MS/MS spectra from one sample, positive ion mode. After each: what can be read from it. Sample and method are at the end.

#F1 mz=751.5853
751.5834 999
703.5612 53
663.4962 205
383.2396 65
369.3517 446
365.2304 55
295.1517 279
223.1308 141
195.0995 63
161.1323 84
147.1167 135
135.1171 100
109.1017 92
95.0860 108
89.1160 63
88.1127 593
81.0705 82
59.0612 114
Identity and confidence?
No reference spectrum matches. No formula scored well. Low-mass fragments fit 135.1171 C10H15+, 109.1017 C8H13+, 95.0860 C7H11+, 88.1127 C5H14N+, 81.0705 C6H9+, 59.0612 C2H7N2+. Eluted at 10.9 min.

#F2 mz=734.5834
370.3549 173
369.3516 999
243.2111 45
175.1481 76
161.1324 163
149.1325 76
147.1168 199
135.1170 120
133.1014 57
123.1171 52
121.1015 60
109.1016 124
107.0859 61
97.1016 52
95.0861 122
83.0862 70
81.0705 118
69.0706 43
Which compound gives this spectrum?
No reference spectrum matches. No formula scored well. Low-mass fragments fit 149.1325 C11H17+, 135.1170 C10H15+, 133.1014 C10H13+, 123.1171 C9H15+, 121.1015 C9H13+, 109.1016 C8H13+, 107.0859 C8H11+, 97.1016 C7H13+, 95.0861 C7H11+, 83.0862 C6H11+, 81.0705 C6H9+. Eluted at 11.0 min.

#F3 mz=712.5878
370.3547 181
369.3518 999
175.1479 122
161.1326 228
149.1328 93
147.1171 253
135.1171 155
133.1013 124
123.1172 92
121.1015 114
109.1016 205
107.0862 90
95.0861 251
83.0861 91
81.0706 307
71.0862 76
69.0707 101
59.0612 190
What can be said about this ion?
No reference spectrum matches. No formula scored well. Low-mass fragments fit 149.1328 C11H17+, 147.1171 C11H15+, 135.1171 C10H15+, 133.1013 C10H13+, 123.1172 C9H15+, 121.1015 C9H13+, 109.1016 C8H13+, 107.0862 C8H11+, 95.0861 C7H11+, 83.0861 C6H11+, 81.0706 C6H9+, 71.0862 C5H11+, 69.0707 C5H9+, 59.0612 C2H7N2+. Eluted at 10.9 min.

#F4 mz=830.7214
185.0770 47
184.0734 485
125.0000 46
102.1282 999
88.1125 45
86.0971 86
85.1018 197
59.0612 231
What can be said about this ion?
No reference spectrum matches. No formula scored well. Low-mass fragments fit 102.1282 C6H16N+, 86.0971 C5H12N+, 85.1018 C6H13+, 59.0612 C2H7N2+. Eluted at 10.9 min.

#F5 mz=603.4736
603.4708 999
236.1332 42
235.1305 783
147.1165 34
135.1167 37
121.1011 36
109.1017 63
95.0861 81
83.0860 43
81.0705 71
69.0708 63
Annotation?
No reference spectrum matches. Tentative formulas, best first: C36H63N2O5+ (97% of fragment height). Low-mass fragments fit 109.1017 C8H13+, 95.0861 C7H11+, 83.0860 C6H11+, 81.0705 C6H9+, 69.0708 C5H9+. Eluted at 11.0 min.

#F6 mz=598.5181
370.3546 170
369.3514 999 C27H45+
243.2106 54 C18H27+
215.1792 54 C16H23+
175.1480 84 C13H19+
161.1324 171 C12H17+
149.1325 80 C11H17+
147.1168 225 C11H15+
135.1169 131 C10H15+
133.1014 52 C10H13+
123.1169 55 C9H15+
121.1013 62 C9H13+
109.1015 133 C8H13+
107.0859 55 C8H11+
95.0860 144 C7H11+
83.0862 67 C6H11+
81.0705 151 C6H9+
69.0706 58 C5H9+
What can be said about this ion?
Tentatively the lipid CE 12:2;O (C39H64O3, [M+NH4]+). Eluted at 11.0 min.

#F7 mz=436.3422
279.1582 48 C16H23O4+
167.0340 162 C8H7O4+
150.0269 44
149.0235 999 C8H5O3+
71.0863 188 C5H11+
57.0707 71 C4H9+
Annotation?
C26H46NO4+; most likely C26H42O4 as [M+NH4]+. No structure assigned. Likely class: Benzene and substituted derivatives. Eluted at 10.9 min.
Structure candidates for C26H42O4 [M+NH4]+, most likely first: Dinonyl phthalate, CCCCCCCCCOC(=O)c1ccccc1C(=O)OCCCCCCCCC 0.11 | Octyl decyl phthalate, CCCCCCCCCCOC(=O)c1ccccc1C(=O)OCCCCCCCC 0.05 | 1-O-heptyl 2-O-undecyl benzene-1,2-dicarboxylate, CCCCCCCCCCCOC(=O)c1ccccc1C(=O)OCCCCCCC 0.04 | bis(2-ethylheptyl) benzene-1,2-dicarboxylate, CCCCCC(CC)COC(=O)c1ccccc1C(=O)OCC(CC)CCCCC 0.03 | something else 0.77

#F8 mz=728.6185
370.3546 216
369.3516 999 C27H45+
211.1319 70
175.1483 101 C13H19+
171.1378 159 C10H19O2+
161.1326 202 C12H17+
147.1169 251 C11H15+
135.1169 140 C10H15+
133.1015 70 C10H13+
123.1170 91 C9H15+
121.1013 74 C9H13+
109.1015 151 C8H13+
107.0860 71 C8H11+
95.0861 157 C7H11+
83.0862 73 C6H11+
81.0705 147 C6H9+
71.0864 65 C5H11+
69.0705 66 C5H9+
What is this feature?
C46H82NO5+; most likely C46H78O5 as [M+NH4]+. No structure assigned. Likely class: Steroids and steroid derivatives. Eluted at 11.0 min.

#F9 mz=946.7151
929.7079 78
928.7036 144
605.6067 92
604.6027 335 C40H78NO2+
586.5905 71 C40H76NO+
282.2793 105 C18H36NO+
265.2717 102
264.2685 999 C18H34N+
252.2688 102 C17H34N+
184.0737 138
109.1015 66 C8H13+
107.0863 49 C8H11+
95.0861 99 C7H11+
93.0706 60 C7H9+
82.0656 52 C5H8N+
81.0705 110 C6H9+
79.0549 48 C6H7+
67.0550 105 C5H7+
Annotation?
C52H100NO13+; most likely C52H99NO13 as [M+H]+. No structure assigned. Likely class: Sphingolipids. Eluted at 10.9 min.

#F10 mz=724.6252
370.3547 380
369.3518 959 C27H45+
357.2027 251
293.2109 136 C18H29O3+
184.0740 128
161.1327 145 C12H17+
147.1169 256 C11H15+
135.1168 165 C10H15+
123.1174 129 C9H15+
121.1017 148 C9H13+
109.1017 204 C8H13+
95.0861 246 C7H11+
93.0705 122 C7H9+
88.1127 435
83.0860 129 C6H11+
81.0706 276 C6H9+
71.0863 144 C5H11+
59.0612 999
What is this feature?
Ion formula probably C47H82NO4+. Likely class: Steroids and steroid derivatives. Eluted at 10.9 min.

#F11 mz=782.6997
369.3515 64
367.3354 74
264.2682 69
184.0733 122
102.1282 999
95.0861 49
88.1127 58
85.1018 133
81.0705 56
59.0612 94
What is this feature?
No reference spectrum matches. No formula scored well. Low-mass fragments fit 102.1282 C6H16N+, 88.1127 C5H14N+, 85.1018 C6H13+, 81.0705 C6H9+, 59.0612 C2H7N2+. Eluted at 11.0 min.

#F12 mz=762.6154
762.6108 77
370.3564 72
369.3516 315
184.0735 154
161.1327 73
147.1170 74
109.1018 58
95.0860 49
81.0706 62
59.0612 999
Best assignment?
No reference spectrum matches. No formula scored well. Low-mass fragments fit 161.1327 C12H17+, 147.1170 C11H15+, 109.1018 C8H13+, 81.0706 C6H9+, 59.0612 C2H7N2+. Eluted at 11.0 min.

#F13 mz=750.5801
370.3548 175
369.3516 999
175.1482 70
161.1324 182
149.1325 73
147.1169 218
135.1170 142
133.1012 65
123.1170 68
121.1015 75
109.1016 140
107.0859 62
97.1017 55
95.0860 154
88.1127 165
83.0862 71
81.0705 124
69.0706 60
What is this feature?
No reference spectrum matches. Tentative formulas, best first: C51H76NO3+ (94% of fragment height). Low-mass fragments fit 135.1170 C10H15+, 133.1012 C10H13+, 123.1170 C9H15+, 121.1015 C9H13+, 109.1016 C8H13+, 107.0859 C8H11+, 97.1017 C7H13+, 95.0860 C7H11+, 88.1127 C5H14N+, 83.0862 C6H11+, 81.0705 C6H9+, 69.0706 C5H9+. Eluted at 11.0 min.

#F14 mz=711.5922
370.3547 203
369.3515 999 C27H45+
211.1327 117 C12H19O3+
175.1480 111 C13H19+
171.1379 205 C10H19O2+
161.1325 260 C12H17+
149.1325 122 C11H17+
147.1168 325 C11H15+
135.1169 210 C10H15+
133.1014 119 C10H13+
121.1014 108 C9H13+
109.1016 234 C8H13+
107.0859 134 C8H11+
95.0860 250 C7H11+
83.0861 138 C6H11+
81.0705 321 C6H9+
69.0706 124 C5H9+
59.0612 938
Best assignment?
Ion formula probably C46H79O5+. Another ion of the same compound would help confirm this. Eluted at 10.9 min.

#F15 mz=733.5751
733.5743 399 C46H78NaO5+ (precursor)
371.3592 444
370.3552 784
369.3517 999
365.2307 232
249.1851 164
217.1587 127
175.1483 123 C13H19+
161.1326 277 C12H17+
147.1169 415 C11H15+
135.1169 240 C10H15+
109.1018 292 C8H13+
107.0861 124 C8H11+
95.0860 351 C7H11+
93.0705 125 C7H9+
83.0862 157 C6H11+
81.0706 310 C6H9+
69.0706 150 C5H9+
What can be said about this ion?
C46H78NaO5+; most likely C46H78O5 as [M+Na]+. No structure assigned. Another ion of the same compound would help confirm this. Eluted at 10.9 min.

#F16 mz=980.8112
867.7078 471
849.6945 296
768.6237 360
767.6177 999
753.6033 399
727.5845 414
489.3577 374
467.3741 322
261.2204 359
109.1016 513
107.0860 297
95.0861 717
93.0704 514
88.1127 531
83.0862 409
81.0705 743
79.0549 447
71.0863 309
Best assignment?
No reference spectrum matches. No formula scored well. Low-mass fragments fit 109.1016 C8H13+, 107.0860 C8H11+, 95.0861 C7H11+, 93.0704 C7H9+, 88.1127 C5H14N+, 83.0862 C6H11+, 81.0705 C6H9+, 79.0549 C6H7+, 71.0863 C5H11+. Eluted at 10.9 min.

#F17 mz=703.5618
703.5635 999 C45H76NaO4+ (precursor)
369.3517 58
336.2217 69
335.2191 745 C18H32NaO4+
184.0738 58
109.1019 32 C8H13+
95.0862 37 C7H11+
81.0705 46 C6H9+
59.0611 31
Annotation?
C45H76NaO4+; most likely C45H76O4 as [M+Na]+. No structure assigned. Likely class: Steroids and steroid derivatives. A better scan would help confirm this. Eluted at 11.0 min.

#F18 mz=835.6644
835.6664 999 C47H93N2NaO6P+ (precursor)
777.5967 98
776.5925 376 C44H84NNaO6P+ loss of C3H9N
653.6035 265
652.6003 737
612.6053 42 C40H79NNaO+
184.0737 59
146.9819 455
88.1116 32 C5H14N+
86.0960 535 C5H12N+
71.0727 78
59.0603 53 C2H7N2+
Best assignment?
Probably SM 42:2;O2, C47H93N2O6P, as [M+Na]+. Eluted at 10.9 min.

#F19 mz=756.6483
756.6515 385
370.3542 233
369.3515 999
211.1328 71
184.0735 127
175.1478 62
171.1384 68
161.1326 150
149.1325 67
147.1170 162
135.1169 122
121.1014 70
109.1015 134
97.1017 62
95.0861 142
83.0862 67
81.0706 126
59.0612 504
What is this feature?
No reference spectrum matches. No formula scored well. Low-mass fragments fit 161.1326 C12H17+, 147.1170 C11H15+, 135.1169 C10H15+, 121.1014 C9H13+, 109.1015 C8H13+, 97.1017 C7H13+, 95.0861 C7H11+, 83.0862 C6H11+, 81.0706 C6H9+, 59.0612 C2H7N2+. Eluted at 10.9 min.

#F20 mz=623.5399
370.3547 156
369.3518 999 C27H45+
175.1481 111 C13H19+
161.1325 234 C12H17+
149.1326 97 C11H17+
147.1169 303 C11H15+
135.1170 192 C10H15+
133.1015 88 C10H13+
123.1171 96 C9H15+
121.1014 91 C9H13+
109.1016 212 C8H13+
107.0860 88 C8H11+
105.0704 85 C8H9+
95.0861 247 C7H11+
93.0704 77 C7H9+
83.0862 95 C6H11+
81.0706 219 C6H9+
69.0706 91 C5H9+
Best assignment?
Tentatively the lipid CE 15:2;O (C42H70O3, [M+H]+). Eluted at 10.9 min.

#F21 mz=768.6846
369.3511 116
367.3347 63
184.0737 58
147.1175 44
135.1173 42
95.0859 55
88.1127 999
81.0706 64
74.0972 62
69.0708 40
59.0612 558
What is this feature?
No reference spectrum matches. No formula scored well. Low-mass fragments fit 95.0859 C7H11+, 88.1127 C5H14N+, 81.0706 C6H9+, 74.0972 C4H12N+, 59.0612 C2H7N2+. Eluted at 11.0 min.

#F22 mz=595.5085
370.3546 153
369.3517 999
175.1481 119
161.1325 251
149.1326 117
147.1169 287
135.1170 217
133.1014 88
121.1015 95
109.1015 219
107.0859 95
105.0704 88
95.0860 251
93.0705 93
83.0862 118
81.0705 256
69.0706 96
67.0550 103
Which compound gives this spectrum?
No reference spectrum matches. Tentative formulas, best first: C40H67O3+ (92% of fragment height). If right, neutral C40H66O3, [M+H]+. Under C40H67O3+: assigned ions: 369.3517 C27H45+, 175.1481 C13H19+, 161.1325 C12H17+, 149.1326 C11H17+, 147.1169 C11H15+, 135.1170 C10H15+, 133.1014 C10H13+, 121.1015 C9H13+, 109.1015 C8H13+, 107.0859 C8H11+, 105.0704 C8H9+, 95.0860 C7H11+, 93.0705 C7H9+, 83.0862 C6H11+, 81.0705 C6H9+, 69.0706 C5H9+, 67.0550 C5H7+. Eluted at 10.9 min.

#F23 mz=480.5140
480.5142 999 C32H66NO+ (precursor)
284.2946 27 C18H38NO+
256.2631 58 C16H34NO+
228.2325 40 C14H30NO+
102.0919 22 C5H12NO+
89.1159 61
88.1127 252 C5H14N+
88.0763 41 C4H10NO+
85.1018 13 C6H13+
74.0608 13 C3H8NO+
71.0863 28 C5H11+
69.0705 11 C5H9+
57.0708 37 C4H9+
Identity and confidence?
Ion formula probably C32H66NO+. A better scan would help confirm this. Eluted at 10.9 min.
Structure candidates for C32H65NO [M+H]+, most likely first: CCCCCCCCCCCCCCCCCCCCCCCCCCC(=O)NCCCCC (in silico) 0.06 | N-hexadecylhexadecanamide, CCCCCCCCCCCCCCCCNC(=O)CCCCCCCCCCCCCCC 0.05 | N-tetradecyloctadecanamide, CCCCCCCCCCCCCCCCCC(=O)NCCCCCCCCCCCCCC 0.04 | something else 0.85

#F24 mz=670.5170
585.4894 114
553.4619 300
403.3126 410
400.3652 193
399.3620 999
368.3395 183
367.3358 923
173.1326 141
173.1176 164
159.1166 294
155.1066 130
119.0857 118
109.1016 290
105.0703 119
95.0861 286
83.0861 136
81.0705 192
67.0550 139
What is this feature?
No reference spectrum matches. No formula scored well. Low-mass fragments fit 119.0857 C9H11+, 109.1016 C8H13+, 105.0703 C8H9+, 95.0861 C7H11+, 83.0861 C6H11+, 81.0705 C6H9+, 67.0550 C5H7+. Eluted at 11.0 min.

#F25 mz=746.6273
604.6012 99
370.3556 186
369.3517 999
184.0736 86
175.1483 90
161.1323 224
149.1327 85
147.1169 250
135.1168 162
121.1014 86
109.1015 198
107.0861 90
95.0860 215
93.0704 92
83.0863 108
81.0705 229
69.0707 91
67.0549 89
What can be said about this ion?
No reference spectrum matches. Tentative formulas, best first: C46H84NO6+ (94% of fragment height). If right, neutral C46H80O6, [M+NH4]+. Under C46H84NO6+: peaks explained: 604.6012 C40H78NO2+, 369.3517 C27H45+, 175.1483 C13H19+, 161.1323 C12H17+, 149.1327 C11H17+, 147.1169 C11H15+, 135.1168 C10H15+, 121.1014 C9H13+, 109.1015 C8H13+, 107.0861 C8H11+, 95.0860 C7H11+, 93.0704 C7H9+, 83.0863 C6H11+, 81.0705 C6H9+, 69.0707 C5H9+, 67.0549 C5H7+. Eluted at 11.0 min.

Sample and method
Organism or sample type: Homo sapiens
Preparation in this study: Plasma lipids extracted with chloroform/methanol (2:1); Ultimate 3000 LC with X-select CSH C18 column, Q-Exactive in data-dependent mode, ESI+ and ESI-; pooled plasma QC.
Extract: chloroform/methanol (2:1)
Material: plasma
Data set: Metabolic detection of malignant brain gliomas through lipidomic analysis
